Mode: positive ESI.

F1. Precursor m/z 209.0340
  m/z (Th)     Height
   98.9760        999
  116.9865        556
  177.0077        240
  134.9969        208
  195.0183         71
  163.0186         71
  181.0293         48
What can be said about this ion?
Likely calcium adduct ion: CaC5H13O6+. Confidence 0.86. Retention time: 6.1 min.

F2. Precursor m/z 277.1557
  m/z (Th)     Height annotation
   70.0660        999   C4H8N+
   86.0972        325  C5H12N+
  211.1447        246 C11H19N2O2+
   84.0452        225  C4H6NO+
  136.0761        179 C8H10NO+
   72.0816        161  C4H10N+
  130.0504        147 C5H8NO3+
  183.1498        147
  244.1297        118
  277.1553         79 precursor
  227.1033         76
  169.1341         69 C9H17N2O+
  147.0768         67 C5H11N2O3+
  107.0497         52   C7H7O+
  197.1290         45 C10H17N2O2+
Which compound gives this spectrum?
Tentatively Cyclo(Tyr-Leu), CC(C)CC1NC(=O)C(Cc2ccc(O)cc2)NC1=O or a related isomer (C15H20N2O3, [M+H]+). Confidence 0.54. Retention time: 6.2 min.
Candidates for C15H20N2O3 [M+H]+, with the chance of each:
- Cyclo(Tyr-Leu), CC(C)CC1NC(=O)C(Cc2ccc(O)cc2)NC1=O 0.20
- CCC(C)C1NC(=O)C(Cc2ccc(O)cc2)NC1=O 0.13
- something else 0.67

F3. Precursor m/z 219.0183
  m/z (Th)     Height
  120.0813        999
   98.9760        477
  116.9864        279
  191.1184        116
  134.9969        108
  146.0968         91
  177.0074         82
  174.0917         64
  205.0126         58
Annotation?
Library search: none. No formula scored well. Retention time: 6.2 min.

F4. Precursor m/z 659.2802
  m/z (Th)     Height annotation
   70.0660        999   C4H8N+
  245.1139        600 C10H17N2O5+
  159.0920        422 C10H11N2+
  344.1824        287 C15H26N3O6+
  294.1242        175 C17H16N3O2+
  398.1836        150
  217.1341        135 C13H17N2O+
  147.0769        134 C5H11N2O3+
  227.1032        131 C10H15N2O4+
  169.0976        127 C8H13N2O2+
  120.0813        113  C8H10N+
  141.1026        110 C7H13N2O+
  130.0654         97   C9H8N+
  170.0604         94 C11H8NO+
  125.0714         91 C6H9N2O+
  381.1566         90
  199.1083         90 C9H15N2O3+
  184.1086         88 C8H14N3O2+
  513.2095         82
  339.1463         79 C18H19N4O3+
  399.1665         79 C19H27O9+
  195.0770         78 C9H11N2O3+
Annotation?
Likely NC(=O)CCC(NC(=O)C(CC(=O)O)NC(=O)C(Cc1c[nH]c2ccccc12)NC(=O)C1CCCN1C(=O)C(N)CC(N)=O)C(=O)O or a close isomer (C29H38N8O10, [M+H]+). Confidence 0.73. Retention time: 6.2 min.
Candidates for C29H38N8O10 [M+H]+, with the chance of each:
- NC(=O)CCC(NC(=O)C(CC(=O)O)NC(=O)C(Cc1c[nH]c2ccccc12)NC(=O)C1CCCN1C(=O)C(N)CC(N)=O)C(=O)O 0.73
- something else 0.27

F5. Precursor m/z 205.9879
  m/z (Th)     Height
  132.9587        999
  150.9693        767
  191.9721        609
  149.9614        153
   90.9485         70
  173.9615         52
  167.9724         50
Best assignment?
Reads as inorganic or metal-containing ion. Confidence 0.80. Retention time: 6.2 min.

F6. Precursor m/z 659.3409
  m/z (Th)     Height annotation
   70.0660        999   C4H8N+
  159.0921        508 C10H11N2+
  245.1140        353 C10H17N2O5+
  294.1244        220 C17H16N3O2+
  344.1823        193 C15H26N3O6+
  398.1830        188
  147.0768        181 C5H11N2O3+
  125.0715        153 C6H9N2O+
  513.2114        111 C24H29N6O7+
  227.1035        110 C10H15N2O4+
  545.2364        105 C25H33N6O8+
  399.1667         98
  256.1450         98 C15H18N3O+
  184.1085         97 C8H14N3O2+
  284.1402         97 C16H18N3O2+
  381.1567         89
  130.0656         88   C9H8N+
  170.0604         88 C11H8NO+
  141.1026         85 C7H13N2O+
  130.0505         85 C5H8NO3+
  195.0771         84 C9H11N2O3+
  120.0815         82  C8H10N+
Best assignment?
C32H47N6O9+; most likely C32H46N6O9 as [M+H]+. No structure assigned. Likely class: Carboxylic acids and derivatives. A better scan would help confirm this. Confidence 0.86. Retention time: 6.2 min.
Candidates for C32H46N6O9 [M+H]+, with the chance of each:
- CC(N)C(=O)N1CCCC1C(=O)NC(Cc1ccccc1)C(=O)N1CCCC1C(=O)NC(CCC(=O)O)C(=O)NC(C(=O)O)C(C)C (in silico) 0.19
- something else 0.81

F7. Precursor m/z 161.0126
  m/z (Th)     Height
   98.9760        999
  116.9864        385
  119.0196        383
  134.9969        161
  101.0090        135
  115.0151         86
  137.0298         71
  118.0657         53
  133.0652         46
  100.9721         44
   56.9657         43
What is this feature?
Likely magnesium adduct ion: MgC4H9O3S+. Confidence 0.77. Retention time: 6.2 min.

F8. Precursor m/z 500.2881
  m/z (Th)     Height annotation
  256.1662        999 C12H22N3O3+
  500.2881        756 precursor
   84.0816        524  C5H10N+
   70.0660        429   C4H8N+
  201.1392        264 C13H17N2+
  229.1342        222 C14H17N2O+
  217.1342        220 C13H17N2O+
  132.0812        180  C9H10N+
  257.1291        169 C15H17N2O2+
   98.0971         99  C6H12N+
  258.1819         97 C12H24N3O3+
  245.1289         80 C14H17N2O2+
  238.1555         65 C12H20N3O2+
  159.1132         55 C7H15N2O2+
  403.2353         55 C21H31N4O4+
  120.0813         52  C8H10N+
  259.1448         49 C15H19N2O2+
  143.1184         43 C7H15N2O+
  239.1397         42 C12H19N2O3+
  128.0711         42 C6H10NO2+
What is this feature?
Ion formula probably C26H38N5O5+. Confidence 0.63. Retention time: 6.3 min.

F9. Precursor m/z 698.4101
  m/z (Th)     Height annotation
   70.0660        999   C4H8N+
  183.1497        851 C10H19N2O+
  217.1187        634 C9H17N2O4+
  211.1446        611 C11H19N2O2+
  528.3047        579 C24H42N5O8+
  312.1925        505 C15H26N3O4+
  318.1664        298 C13H24N3O6+
  482.2985        280
  215.1398        140 C10H19N2O3+
  294.1819        126 C15H24N3O3+
  171.1133        112 C8H15N2O2+
  199.1089        105 C9H15N2O3+
  383.2308         54 C18H31N4O5+
  268.1661         52 C13H22N3O3+
  510.2909         49 C19H40N7O9+
   86.0971         48  C5H12N+
  209.0930         40 C10H13N2O3+
Annotation?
C32H56N7O10+; most likely C32H55N7O10 as [M+H]+. No structure assigned. Confidence 0.82. Retention time: 6.3 min.

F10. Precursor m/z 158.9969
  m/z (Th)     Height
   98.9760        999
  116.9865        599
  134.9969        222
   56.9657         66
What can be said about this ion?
Reads as inorganic or metal-containing ion. Confidence 0.80. Retention time: 6.3 min.

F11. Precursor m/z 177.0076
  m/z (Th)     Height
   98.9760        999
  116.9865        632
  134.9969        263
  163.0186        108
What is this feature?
Likely calcium adduct ion: CaC4H9O5+. Confidence 0.91. Retention time: 6.3 min.

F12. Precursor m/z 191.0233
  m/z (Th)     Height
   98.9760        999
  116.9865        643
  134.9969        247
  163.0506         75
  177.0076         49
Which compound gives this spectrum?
Likely calcium adduct ion: CaC5H11O5+. Confidence 0.88. Retention time: 6.4 min.

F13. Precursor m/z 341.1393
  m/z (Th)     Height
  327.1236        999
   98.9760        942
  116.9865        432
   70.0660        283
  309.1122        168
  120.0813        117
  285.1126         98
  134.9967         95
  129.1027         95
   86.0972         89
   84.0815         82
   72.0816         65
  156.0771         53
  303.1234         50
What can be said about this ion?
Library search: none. No formula scored well. Low-mass fragments fit 156.0771 C6H10N3O2+, 129.1027 C6H13N2O+, 120.0813 C8H10N+, 86.0972 C5H12N+, 84.0815 C5H10N+. Retention time: 6.4 min.

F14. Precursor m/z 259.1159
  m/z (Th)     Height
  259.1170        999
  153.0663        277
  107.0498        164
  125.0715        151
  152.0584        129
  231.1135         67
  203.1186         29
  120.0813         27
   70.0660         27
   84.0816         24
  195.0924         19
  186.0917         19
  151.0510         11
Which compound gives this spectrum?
Ion formula probably C10H20NaO6+. This ion alone may not settle the call. Retention time: 6.4 min.

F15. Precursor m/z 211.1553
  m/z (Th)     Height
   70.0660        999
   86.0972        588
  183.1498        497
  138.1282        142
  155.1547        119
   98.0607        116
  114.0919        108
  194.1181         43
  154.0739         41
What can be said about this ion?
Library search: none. No formula scored well. Low-mass fragments fit 155.1547 C9H19N2+, 138.1282 C9H16N+, 114.0919 C6H12NO+, 98.0607 C5H8NO+, 86.0972 C5H12N+. Often a marker: 86.0972 (leucine or isoleucine immonium); isomers are possible. Retention time: 6.4 min.

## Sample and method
Source: Yokenella regensburgei
Mass spectrometer: Q Exactive
Study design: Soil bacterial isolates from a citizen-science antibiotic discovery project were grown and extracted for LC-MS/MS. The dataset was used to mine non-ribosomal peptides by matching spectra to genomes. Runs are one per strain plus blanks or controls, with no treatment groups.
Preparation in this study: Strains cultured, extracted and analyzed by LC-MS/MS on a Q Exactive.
Strain: BAC068
Study: Tiny Earth JGI strains Batch 1
Accession: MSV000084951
